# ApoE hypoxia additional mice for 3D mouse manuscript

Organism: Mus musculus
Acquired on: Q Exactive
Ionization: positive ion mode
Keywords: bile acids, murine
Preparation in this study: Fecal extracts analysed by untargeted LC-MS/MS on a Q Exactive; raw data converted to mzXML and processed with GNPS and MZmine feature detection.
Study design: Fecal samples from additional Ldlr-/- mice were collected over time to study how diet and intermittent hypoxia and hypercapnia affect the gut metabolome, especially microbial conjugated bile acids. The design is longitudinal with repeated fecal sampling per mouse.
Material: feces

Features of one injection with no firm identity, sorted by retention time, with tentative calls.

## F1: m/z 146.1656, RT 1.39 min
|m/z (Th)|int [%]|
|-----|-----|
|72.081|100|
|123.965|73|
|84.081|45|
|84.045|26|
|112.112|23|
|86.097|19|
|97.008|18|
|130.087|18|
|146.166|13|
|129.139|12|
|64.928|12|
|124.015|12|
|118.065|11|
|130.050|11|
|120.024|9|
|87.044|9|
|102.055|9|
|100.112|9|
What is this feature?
[M+H]+ of C7H19N3; best candidate, uncertain: spermidine, NCCCCNCCCN. Much of the strong signal is not assigned to this ion.

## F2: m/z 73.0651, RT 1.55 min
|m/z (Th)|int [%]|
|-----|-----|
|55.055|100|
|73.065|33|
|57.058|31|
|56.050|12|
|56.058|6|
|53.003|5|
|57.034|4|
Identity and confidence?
Likely formula C4H8O ([M+H]+, ion C4H9O+). Likely class: Organooxygen compounds.
Peak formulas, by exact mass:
  55.055 C4H7+
  73.065 C4H9O+ (precursor)
Structure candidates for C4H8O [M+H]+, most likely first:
  2-methylpropanal, CC(C)C=O 0.39
  Butanone, CCC(C)=O 0.11
  something else 0.50

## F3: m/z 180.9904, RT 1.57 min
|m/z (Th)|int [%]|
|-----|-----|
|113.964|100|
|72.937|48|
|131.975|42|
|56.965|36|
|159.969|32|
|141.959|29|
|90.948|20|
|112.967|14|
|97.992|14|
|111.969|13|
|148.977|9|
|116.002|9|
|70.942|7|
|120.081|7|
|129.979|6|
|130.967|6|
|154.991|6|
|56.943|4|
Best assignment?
Likely inorganic or metal-containing ion.

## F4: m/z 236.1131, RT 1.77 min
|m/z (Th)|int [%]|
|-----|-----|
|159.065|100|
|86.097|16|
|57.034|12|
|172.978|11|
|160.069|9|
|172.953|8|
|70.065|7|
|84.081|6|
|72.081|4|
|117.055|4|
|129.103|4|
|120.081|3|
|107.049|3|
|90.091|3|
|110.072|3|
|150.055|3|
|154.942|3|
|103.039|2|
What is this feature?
[M+NH4]+ of C9H14O6; a weak lead is triacetin, CC(=O)OCC(COC(C)=O)OC(C)=O or something close to it.
Peak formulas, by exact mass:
  57.034 C3H5O+
  159.065 C7H11O4+
Structure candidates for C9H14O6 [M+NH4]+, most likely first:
  triacetin, CC(=O)OCC(COC(C)=O)OC(C)=O 0.42
  something else 0.58

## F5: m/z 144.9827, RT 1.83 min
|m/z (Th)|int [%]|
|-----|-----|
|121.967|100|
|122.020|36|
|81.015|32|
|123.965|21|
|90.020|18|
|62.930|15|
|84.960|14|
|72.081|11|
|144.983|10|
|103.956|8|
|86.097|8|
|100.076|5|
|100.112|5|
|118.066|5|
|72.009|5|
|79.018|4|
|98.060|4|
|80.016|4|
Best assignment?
Likely inorganic or metal-containing ion. A better scan would help confirm this.

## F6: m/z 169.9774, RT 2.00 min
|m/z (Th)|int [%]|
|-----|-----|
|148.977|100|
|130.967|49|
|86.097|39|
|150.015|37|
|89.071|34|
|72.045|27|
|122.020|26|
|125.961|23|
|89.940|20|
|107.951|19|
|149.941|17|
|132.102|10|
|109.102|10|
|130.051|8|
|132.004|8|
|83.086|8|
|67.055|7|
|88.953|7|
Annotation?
No confident formula. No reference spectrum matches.

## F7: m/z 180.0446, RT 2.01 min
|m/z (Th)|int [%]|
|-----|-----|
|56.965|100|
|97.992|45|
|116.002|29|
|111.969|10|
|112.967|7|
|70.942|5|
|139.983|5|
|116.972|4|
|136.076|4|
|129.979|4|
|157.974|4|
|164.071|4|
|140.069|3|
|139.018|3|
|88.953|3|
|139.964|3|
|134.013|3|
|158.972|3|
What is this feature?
Reads as calcium adduct ion (CaC6H10N3O+).

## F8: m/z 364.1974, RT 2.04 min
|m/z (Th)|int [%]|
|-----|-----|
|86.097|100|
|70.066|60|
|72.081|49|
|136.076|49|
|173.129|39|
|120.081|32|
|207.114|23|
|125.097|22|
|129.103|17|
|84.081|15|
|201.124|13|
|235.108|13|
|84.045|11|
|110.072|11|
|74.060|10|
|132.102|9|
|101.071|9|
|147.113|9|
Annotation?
By mass alone: 173.129 C8H17N2O2+, 147.113 C6H15N2O2+, 136.076 C8H10NO+, 132.102 C6H14NO2+, 129.103 C6H13N2O+, 125.097 C8H13O+, 120.081 C8H10N+, 110.072 C5H8N3+, 101.071 C4H9N2O+, 86.097 C5H12N+, 84.081 C5H10N+, 84.045 C4H6NO+, 74.060 C3H8NO+, 72.081 C4H10N+, 70.066 C4H8N+. Possible markers: 136.076 (tyrosine immonium), 120.081 (phenylalanine immonium), 86.097 (leucine or isoleucine immonium). No confident formula. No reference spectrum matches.

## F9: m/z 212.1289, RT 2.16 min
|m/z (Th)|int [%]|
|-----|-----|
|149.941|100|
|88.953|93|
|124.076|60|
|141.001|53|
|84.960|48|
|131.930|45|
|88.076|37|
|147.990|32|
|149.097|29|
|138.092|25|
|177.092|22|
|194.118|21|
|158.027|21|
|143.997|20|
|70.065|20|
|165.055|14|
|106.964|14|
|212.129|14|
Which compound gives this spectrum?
Ion formula probably C11H18NO3+. Much of the strong signal is not assigned to this ion.

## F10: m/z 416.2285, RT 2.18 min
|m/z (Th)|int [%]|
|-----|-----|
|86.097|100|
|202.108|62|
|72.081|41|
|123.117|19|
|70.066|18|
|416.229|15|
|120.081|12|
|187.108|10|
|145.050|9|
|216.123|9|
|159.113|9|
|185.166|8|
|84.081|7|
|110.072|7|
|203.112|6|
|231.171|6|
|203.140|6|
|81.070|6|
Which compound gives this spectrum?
By mass alone: 145.050 C6H9O4+, 123.117 C9H15+, 120.081 C8H10N+, 110.072 C5H8N3+, 86.097 C5H12N+, 84.081 C5H10N+, 81.070 C6H9+, 72.081 C4H10N+, 70.066 C4H8N+. Possible markers: 86.097 (leucine or isoleucine immonium), 70.066 (proline immonium). No confident formula. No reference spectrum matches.

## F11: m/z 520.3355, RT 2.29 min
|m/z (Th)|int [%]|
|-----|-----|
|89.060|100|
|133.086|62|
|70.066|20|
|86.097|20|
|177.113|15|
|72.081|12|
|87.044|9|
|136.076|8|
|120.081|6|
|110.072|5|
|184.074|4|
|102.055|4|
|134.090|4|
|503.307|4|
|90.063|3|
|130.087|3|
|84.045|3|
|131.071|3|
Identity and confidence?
Ion formula probably C22H50NO12+. Likely class: Organooxygen compounds.
Peak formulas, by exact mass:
  87.044 C4H7O2+
  89.060 C4H9O2+
  133.086 C6H13O3+
  177.113 C8H17O4+

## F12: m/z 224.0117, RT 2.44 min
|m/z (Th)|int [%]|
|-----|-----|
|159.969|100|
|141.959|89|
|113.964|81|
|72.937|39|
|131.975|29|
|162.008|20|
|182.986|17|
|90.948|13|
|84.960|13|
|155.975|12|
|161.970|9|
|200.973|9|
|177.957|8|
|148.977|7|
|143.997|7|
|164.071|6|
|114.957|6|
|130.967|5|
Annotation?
Likely inorganic or metal-containing ion.

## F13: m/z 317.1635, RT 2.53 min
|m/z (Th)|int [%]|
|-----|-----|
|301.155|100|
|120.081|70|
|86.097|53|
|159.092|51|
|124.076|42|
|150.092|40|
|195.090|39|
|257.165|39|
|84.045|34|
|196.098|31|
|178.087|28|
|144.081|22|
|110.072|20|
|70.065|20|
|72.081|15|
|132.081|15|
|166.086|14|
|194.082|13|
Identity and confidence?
By mass alone: 159.092 C10H11N2+, 150.092 C9H12NO+, 144.081 C10H10N+, 132.081 C9H10N+, 124.076 C7H10NO+, 120.081 C8H10N+, 110.072 C5H8N3+, 86.097 C5H12N+, 84.045 C4H6NO+, 72.081 C4H10N+, 70.065 C4H8N+. Possible markers: 159.092 (tryptophan immonium), 120.081 (phenylalanine immonium), 110.072 (histidine immonium). No confident formula. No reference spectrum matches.

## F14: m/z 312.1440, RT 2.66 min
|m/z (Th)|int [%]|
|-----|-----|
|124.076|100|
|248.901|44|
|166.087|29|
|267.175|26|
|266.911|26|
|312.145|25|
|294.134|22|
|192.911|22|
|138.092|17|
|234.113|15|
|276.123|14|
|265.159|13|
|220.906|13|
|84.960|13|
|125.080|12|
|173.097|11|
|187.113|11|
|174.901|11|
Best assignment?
Ion formula probably C15H22NO6+. A better scan would help confirm this.
Peak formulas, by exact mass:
  124.076 C7H10NO+
  138.092 C8H12NO+
  166.087 C9H12NO2+
  173.097 C12H13O+
  187.113 C13H15O+
  234.113 C13H16NO3+
  276.123 C15H18NO4+
  294.134 C15H20NO5+
  312.145 C15H22NO6+ (precursor)
Structure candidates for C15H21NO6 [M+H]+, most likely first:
  Domoic acid, CC(=CC=CC(C)C(=O)O)C1CNC(C(=O)O)C1CC(=O)O 0.16
  something else 0.84

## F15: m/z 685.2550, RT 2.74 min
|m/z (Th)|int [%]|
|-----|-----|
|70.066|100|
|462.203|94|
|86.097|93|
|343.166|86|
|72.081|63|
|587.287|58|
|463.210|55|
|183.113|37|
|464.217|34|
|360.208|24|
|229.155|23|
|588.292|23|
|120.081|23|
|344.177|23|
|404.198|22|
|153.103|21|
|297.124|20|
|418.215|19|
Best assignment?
Ion formula probably C33H41N4O10S+.
Peak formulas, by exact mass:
  70.066 C4H8N+
  72.081 C4H10N+
  86.097 C5H12N+
  120.081 C8H10N+
  153.103 C8H13N2O+
  183.113 C9H15N2O2+
  229.155 C11H21N2O3+
  344.177 C22H22N3O+
  360.208 C23H26N3O+
  404.198 C24H26N3O3+
  418.215 C25H28N3O3+
  462.203 C26H28N3O5+
  464.217 C30H30N3S+
  587.287 C33H39N4O6+
